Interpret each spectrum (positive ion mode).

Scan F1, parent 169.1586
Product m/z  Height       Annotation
95.086       999          C7H11+ (loss of C4H10O)
85.065       871          C5H9O+ (loss of C6H12)
109.102      688          C8H13+ (loss of C3H8O)
81.070       438          C6H9+ (loss of C5H12O)
151.148      391          C11H19+ (loss of H2O)
83.086       279          C6H11+ (loss of C5H10O)
169.159      205          C11H21O+ (precursor)
111.117      137          C8H15+ (loss of C3H6O)
71.050       133          C4H7O+ (loss of C7H14)
73.065       113          C4H9O+ (loss of C7H12)
109.065      110
123.117      109          C9H15+ (loss of C2H6O)
123.081      87
133.101      87
99.081       82           C6H11O+ (loss of C5H10)
97.102       70           C7H13+ (loss of C4H8O)
70.066       65
107.086      58           C8H11+ (loss of C3H10O)
151.112      55
105.070      48
71.086       48           C5H11+ (loss of C6H10O)
93.070       47
111.044      47
79.055       45           C6H7+ (loss of C5H14O)
91.055       32
141.070      31
98.061       28
95.050       23
151.075      21
99.056       18
141.055      17
83.050       16
141.091      16
125.060      16
109.029      15
101.096      15
C11H21O+; most likely C11H20O as [M+H]+. No structure assigned. Observed at 573 s.
Candidates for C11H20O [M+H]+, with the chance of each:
9% 4,8-Dimethylnona-3,7-dien-2-ol, CC(C)=CCCC(C)=CC(C)O
7% 5,7-dimethylnon-5-en-2-one, CCC(C)C=C(C)CCC(C)=O
6% 6,8-dimethylnon-5-en-2-one, CC(=O)CCC=C(C)CC(C)C
6% 5-methyldec-5-en-2-one, CCCCC=C(C)CCC(C)=O
72% something else

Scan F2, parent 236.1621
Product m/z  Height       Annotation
120.081      999          C8H10N+ (loss of C4H13NaO2)
151.148      361          C11H19+ (loss of CH4NNaO2)
192.102      324
95.086       220          C7H11+ (loss of C5H12NNaO2)
197.154      193          C12H21O2+ (loss of H2NNa)
109.102      185          C8H13+ (loss of C4H10NNaO2)
81.071       158          C6H9+ (loss of C6H14NNaO2)
192.150      143
112.076      132          C6H10NO+ (loss of C6H13NaO)
146.060      131
202.167      123
123.117      113          C9H15+ (loss of C3H8NNaO2)
220.178      110
178.086      103
197.173      87
113.079      85
124.121      81
96.089       77
150.091      77
108.089      76
107.086      75           C8H11+ (loss of C4H12NNaO2)
110.105      70
82.074       68
164.070      67
105.070      67           C8H9+ (loss of C4H14NNaO2)
93.071       67           C7H9+ (loss of C5H14NNaO2)
122.105      66
220.135      66
95.050       62           C6H7O+ (loss of C6H16NNaO)
132.081      61
166.086      60
160.121      59
79.055       58           C6H7+ (loss of C6H16NNaO2)
194.165      55
106.074      54
178.032      53
C12H23NNaO2+; most likely C12H23NO2 as [M+Na]+. No structure assigned. This ion alone may not settle the call. Observed at 574 s.

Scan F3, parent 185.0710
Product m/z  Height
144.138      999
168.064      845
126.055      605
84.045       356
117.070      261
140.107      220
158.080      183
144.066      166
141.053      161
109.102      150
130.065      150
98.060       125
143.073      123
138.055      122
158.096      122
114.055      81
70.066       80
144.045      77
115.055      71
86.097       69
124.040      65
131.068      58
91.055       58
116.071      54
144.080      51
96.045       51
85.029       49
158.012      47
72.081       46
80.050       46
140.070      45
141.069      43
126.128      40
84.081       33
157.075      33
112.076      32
Low-mass fragments fit 130.065 C9H8N+, 117.070 C9H9+, 115.055 C9H7+, 109.102 C8H13+, 96.045 C5H6NO+, 91.055 C7H7+, 84.045 C4H6NO+. Possible markers: 84.045 (glutamate or glutamine fragment). Observed at 575 s.

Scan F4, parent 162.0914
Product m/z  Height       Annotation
105.070      999          C8H9+ (loss of C2H3NO)
109.102      557
122.097      323
120.081      268          C8H10N+ (loss of C2H2O)
113.964      266
131.974      234
72.938       199
136.076      191          C8H10NO+ (loss of C2H2)
107.086      189          C8H11+ (loss of C2HNO)
79.055       180          C6H7+ (loss of C4H5NO)
136.112      178
108.081      168          C7H10N+ (loss of C3H2O)
90.948       110
105.034      105          C7H5O+ (loss of C3H7N)
119.049      100          C8H7O+ (loss of C2H5N)
123.044      97
106.037      96
147.117      96
100.025      95
94.066       93           C6H8N+ (loss of C4H4O)
91.055       92           C7H7+ (loss of C3H5NO)
146.060      89           C9H8NO+ (loss of CH4)
118.065      87           C8H8N+ (loss of C2H4O)
108.045      83           C6H6NO+ (loss of C4H6)
122.060      80           C7H8NO+ (loss of C3H4)
119.086      79           C9H11+ (loss of HNCO)
93.070       62           C7H9+ (loss of C3H3NO)
108.089      60
95.050       53           C6H7O+ (loss of C4H5N)
81.071       52           C6H9+ (loss of C4H3NO)
146.095      47
96.082       45           C6H10N+ (loss of C4H2O)
80.050       44           C5H6N+ (loss of C5H6O)
108.958      42
118.035      41
95.085       39
Best ion formula, uncertain: C10H12NO+. Observed at 576 s.

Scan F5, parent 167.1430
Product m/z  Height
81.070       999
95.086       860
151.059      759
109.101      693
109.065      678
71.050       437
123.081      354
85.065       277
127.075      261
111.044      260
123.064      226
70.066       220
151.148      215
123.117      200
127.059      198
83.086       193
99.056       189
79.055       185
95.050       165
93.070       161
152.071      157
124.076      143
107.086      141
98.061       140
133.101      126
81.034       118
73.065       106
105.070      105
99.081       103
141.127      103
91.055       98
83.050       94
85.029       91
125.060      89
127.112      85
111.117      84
Precursor loses C5H8 to 99.081. Low-mass fragments fit 151.148 C11H19+, 141.127 C9H17O+, 127.112 C8H15O+, 123.117 C9H15+, 123.081 C8H11O+, 111.117 C8H15+, 109.101 C8H13+, 109.065 C7H9O+, 107.086 C8H11+, 99.081 C6H11O+, 95.086 C7H11+, 95.050 C6H7O+, 93.070 C7H9+, 85.065 C5H9O+, 83.086 C6H11+, 83.050 C5H7O+, 81.070 C6H9+, 81.034 C5H5O+, 79.055 C6H7+. Observed at 578 s.

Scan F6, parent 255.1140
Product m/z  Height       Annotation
199.054      999
255.114      687          C15H15N2O2+ (precursor)
227.118      515          C14H15N2O+ (loss of CO)
170.096      443          C12H12N+ (loss of C3H3NO2)
237.102      441          C15H13N2O+ (loss of H2O)
182.096      397          C13H12N+ (loss of C2H3NO2)
70.066       344          C4H8N+ (loss of C11H7NO2)
91.055       273          C7H7+ (loss of C8H8N2O2)
210.091      211          C14H12NO+ (loss of CH3NO)
185.071      202          C11H9N2O+ (loss of C4H6O)
199.075      153          C13H11O2+ (loss of C2H4N2)
80.050       141          C5H6N+ (loss of C10H9NO2)
227.070      130
165.070      125          C13H9+ (loss of C2H6N2O2)
130.069      120
125.071      106          C6H9N2O+ (loss of C9H6O)
120.081      97           C8H10N+ (loss of C7H5NO2)
227.146      89
167.116      88
108.045      88           C6H6NO+ (loss of C9H9NO)
137.023      84
153.070      82           C12H9+ (loss of C3H6N2O2)
201.069      81
156.048      74
181.064      71           C13H9O+ (loss of C2H6N2O)
198.091      71           C13H12NO+ (loss of C2H3NO)
105.034      67           C7H5O+ (loss of C8H10N2O)
164.058      66
81.070       57           C6H9+ (loss of C9H6N2O2)
93.070       57           C7H9+ (loss of C8H6N2O2)
135.055      56           C7H7N2O+ (loss of C8H8O)
168.080      56           C12H10N+ (loss of C3H5NO2)
95.086       55           C7H11+ (loss of C8H4N2O2)
152.062      51
135.100      49
105.070      49           C8H9+ (loss of C7H6N2O2)
Best ion formula, uncertain: C15H15N2O2+. Observed at 579 s.

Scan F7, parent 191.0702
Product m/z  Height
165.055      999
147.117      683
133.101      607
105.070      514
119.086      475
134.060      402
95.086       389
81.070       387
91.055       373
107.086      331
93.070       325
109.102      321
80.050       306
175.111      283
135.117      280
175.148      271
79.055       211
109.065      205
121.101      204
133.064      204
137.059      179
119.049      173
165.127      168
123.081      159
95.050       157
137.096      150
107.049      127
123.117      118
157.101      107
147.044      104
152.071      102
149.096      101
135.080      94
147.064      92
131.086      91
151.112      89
Ion formula C11H11O3+; adduct and structure open. Possibly formed in the source. Observed at 580 s.

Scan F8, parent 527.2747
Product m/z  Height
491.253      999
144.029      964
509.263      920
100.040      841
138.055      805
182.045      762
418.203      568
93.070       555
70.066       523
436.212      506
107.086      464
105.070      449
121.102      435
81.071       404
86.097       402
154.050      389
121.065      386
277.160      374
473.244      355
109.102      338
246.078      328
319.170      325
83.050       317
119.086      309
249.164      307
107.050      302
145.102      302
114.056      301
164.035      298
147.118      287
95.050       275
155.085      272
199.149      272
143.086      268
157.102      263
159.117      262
Precursor loses 2 H2O to 491.253, 3 H2O to 473.244, C3H9NO2 to 436.212. Low-mass fragments fit 159.117 C12H15+, 157.102 C12H13+, 155.085 C12H11+, 154.050 C7H8NO3+, 147.118 C11H15+, 145.102 C11H13+, 144.029 C5H6NO4+, 143.086 C11H11+, 138.055 C7H8NO2+, 121.102 C9H13+, 121.065 C8H9O+, 109.102 C8H13+, 107.050 C7H7O+, 105.070 C8H9+, 100.040 C4H6NO2+, 93.070 C7H9+. Observed at 580 s.

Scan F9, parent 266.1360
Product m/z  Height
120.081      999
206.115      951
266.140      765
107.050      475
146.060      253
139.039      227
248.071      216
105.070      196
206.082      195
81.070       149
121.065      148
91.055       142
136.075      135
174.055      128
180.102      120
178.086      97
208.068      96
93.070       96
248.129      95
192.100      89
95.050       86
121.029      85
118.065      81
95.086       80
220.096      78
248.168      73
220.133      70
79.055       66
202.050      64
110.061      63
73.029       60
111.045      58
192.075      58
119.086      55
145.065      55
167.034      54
Precursor loses C2H4O2 to 206.115. Low-mass fragments fit 111.045 C6H7O2+, 110.061 C6H8NO+, 95.086 C7H11+, 95.050 C6H7O+, 93.070 C7H9+, 81.070 C6H9+, 79.055 C6H7+. Ranked ion formulas (unconfirmed): C12H21NNaO4+ (score 0.22, explains 76%). Observed at 581 s.

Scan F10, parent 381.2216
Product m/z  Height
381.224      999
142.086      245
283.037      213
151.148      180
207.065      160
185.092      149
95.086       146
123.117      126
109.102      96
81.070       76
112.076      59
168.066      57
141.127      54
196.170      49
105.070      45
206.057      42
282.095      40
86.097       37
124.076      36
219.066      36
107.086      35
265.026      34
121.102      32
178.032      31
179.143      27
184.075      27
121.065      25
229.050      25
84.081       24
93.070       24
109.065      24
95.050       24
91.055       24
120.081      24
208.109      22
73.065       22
Low-mass fragments fit 168.066 C8H10NO3+, 151.148 C11H19+, 142.086 C7H12NO2+, 141.127 C9H17O+, 124.076 C7H10NO+, 123.117 C9H15+, 121.102 C9H13+, 121.065 C8H9O+, 120.081 C8H10N+, 112.076 C6H10NO+, 109.102 C8H13+, 109.065 C7H9O+, 107.086 C8H11+, 105.070 C8H9+, 95.086 C7H11+, 95.050 C6H7O+, 93.070 C7H9+, 91.055 C7H7+, 86.097 C5H12N+, 84.081 C5H10N+, 81.070 C6H9+, 73.065 C4H9O+. Observed at 583 s.

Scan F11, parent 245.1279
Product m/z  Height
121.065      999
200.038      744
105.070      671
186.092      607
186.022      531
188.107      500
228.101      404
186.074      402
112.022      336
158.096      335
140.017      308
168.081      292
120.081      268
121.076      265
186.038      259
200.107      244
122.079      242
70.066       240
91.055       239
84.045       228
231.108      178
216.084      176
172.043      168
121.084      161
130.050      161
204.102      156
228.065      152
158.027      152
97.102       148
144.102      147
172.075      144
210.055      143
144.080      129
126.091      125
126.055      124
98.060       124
Precursor loses NH3 to 228.101, CH3NO to 200.107. Low-mass fragments fit 158.096 C11H12N+, 126.091 C7H12NO+, 126.055 C6H8NO2+, 121.076 C7H9N2+, 121.065 C8H9O+, 120.081 C8H10N+, 105.070 C8H9+, 98.060 C5H8NO+, 97.102 C7H13+, 91.055 C7H7+, 84.045 C4H6NO+. Possible markers: 120.081 (phenylalanine immonium), 91.055 (benzyl or tropylium), 84.045 (glutamate or glutamine fragment). Observed at 583 s.

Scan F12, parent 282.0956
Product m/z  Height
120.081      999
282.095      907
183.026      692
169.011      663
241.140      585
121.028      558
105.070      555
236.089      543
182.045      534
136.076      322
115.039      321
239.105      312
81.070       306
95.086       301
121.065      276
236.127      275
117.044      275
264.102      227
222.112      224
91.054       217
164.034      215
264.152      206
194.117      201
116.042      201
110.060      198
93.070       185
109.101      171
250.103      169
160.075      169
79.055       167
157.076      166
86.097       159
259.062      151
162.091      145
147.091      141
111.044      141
Low-mass fragments fit 136.076 C8H10NO+, 121.065 C8H9O+, 120.081 C8H10N+, 115.039 C5H7O3+, 111.044 C6H7O2+, 110.060 C6H8NO+, 109.101 C8H13+, 105.070 C8H9+, 95.086 C7H11+, 93.070 C7H9+, 91.054 C7H7+, 86.097 C5H12N+, 81.070 C6H9+, 79.055 C6H7+. Possible markers: 136.076 (tyrosine immonium), 120.081 (phenylalanine immonium), 91.054 (benzyl or tropylium). Observed at 583 s.

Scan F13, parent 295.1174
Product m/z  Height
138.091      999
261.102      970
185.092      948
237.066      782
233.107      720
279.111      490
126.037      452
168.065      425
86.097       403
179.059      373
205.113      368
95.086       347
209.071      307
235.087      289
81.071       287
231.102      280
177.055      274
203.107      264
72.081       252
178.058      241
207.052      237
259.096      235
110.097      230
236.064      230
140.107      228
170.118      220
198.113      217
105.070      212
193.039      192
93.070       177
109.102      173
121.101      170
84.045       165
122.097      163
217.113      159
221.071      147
Likely calcium adduct ion: CaC10H22N3O3Na+. Observed at 586 s.

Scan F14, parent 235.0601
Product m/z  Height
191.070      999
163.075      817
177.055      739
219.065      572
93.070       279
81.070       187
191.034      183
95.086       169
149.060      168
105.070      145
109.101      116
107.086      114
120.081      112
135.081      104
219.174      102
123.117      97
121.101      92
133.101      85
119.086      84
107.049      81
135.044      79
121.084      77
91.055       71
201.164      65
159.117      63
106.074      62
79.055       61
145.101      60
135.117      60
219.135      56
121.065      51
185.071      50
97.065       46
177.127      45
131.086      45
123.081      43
Precursor loses CO2 to 191.070, C3H2O3 to 149.060. Ranked ion formulas (unconfirmed): C12H11O5+ (score 0.84, explains 79%); C10H13F2O2S+ (score 0.16, explains 90%). If right, neutral C12H10O5, [M+H]+. If C12H11O5+: main product ions: 191.070 C11H11O3+, 191.034 C10H7O4+, 177.055 C10H9O3+, 163.075 C10H11O2+, 149.060 C9H9O2+, 135.081 C9H11O+, 135.044 C8H7O2+, 121.065 C8H9O+, 119.086 C9H11+, 107.049 C7H7O+, 105.070 C8H9+, 91.055 C7H7+, 79.055 C6H7+. Observed at 587 s.

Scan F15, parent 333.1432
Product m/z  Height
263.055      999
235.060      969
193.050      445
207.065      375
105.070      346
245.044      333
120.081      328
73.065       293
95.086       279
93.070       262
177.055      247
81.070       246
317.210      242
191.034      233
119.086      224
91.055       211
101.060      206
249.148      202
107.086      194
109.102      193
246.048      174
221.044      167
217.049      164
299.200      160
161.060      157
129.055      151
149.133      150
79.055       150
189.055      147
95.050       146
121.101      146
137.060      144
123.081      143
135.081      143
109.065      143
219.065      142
Low-mass fragments fit 149.133 C11H17+, 135.081 C9H11O+, 129.055 C6H9O3+, 123.081 C8H11O+, 121.101 C9H13+, 120.081 C8H10N+, 119.086 C9H11+, 109.102 C8H13+, 109.065 C7H9O+, 107.086 C8H11+, 105.070 C8H9+, 101.060 C5H9O2+, 95.086 C7H11+, 95.050 C6H7O+, 93.070 C7H9+, 91.055 C7H7+, 81.070 C6H9+. Possible markers: 120.081 (phenylalanine immonium), 91.055 (benzyl or tropylium). Observed at 587 s.

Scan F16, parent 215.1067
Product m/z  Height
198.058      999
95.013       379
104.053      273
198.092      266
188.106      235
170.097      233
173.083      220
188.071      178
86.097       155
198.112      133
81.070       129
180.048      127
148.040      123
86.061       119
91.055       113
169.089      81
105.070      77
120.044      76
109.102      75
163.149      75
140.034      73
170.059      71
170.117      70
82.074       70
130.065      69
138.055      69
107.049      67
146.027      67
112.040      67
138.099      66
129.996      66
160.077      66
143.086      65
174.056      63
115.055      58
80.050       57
Low-mass fragments fit 170.097 C12H12N+, 143.086 C11H11+, 115.055 C9H7+, 109.102 C8H13+, 107.049 C7H7O+, 105.070 C8H9+, 95.013 C5H3O2+, 91.055 C7H7+, 86.097 C5H12N+, 81.070 C6H9+. Possible markers: 86.097 (leucine or isoleucine immonium). Observed at 587 s.

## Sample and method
MS platform: Q Exactive
Extract: ethyl acetate
Medium: modified YMS agar
Run type: medium control
Data set: Streptomyces scabiei 87.22 MYMm/YMSm/OBA positive and negative ionization mode
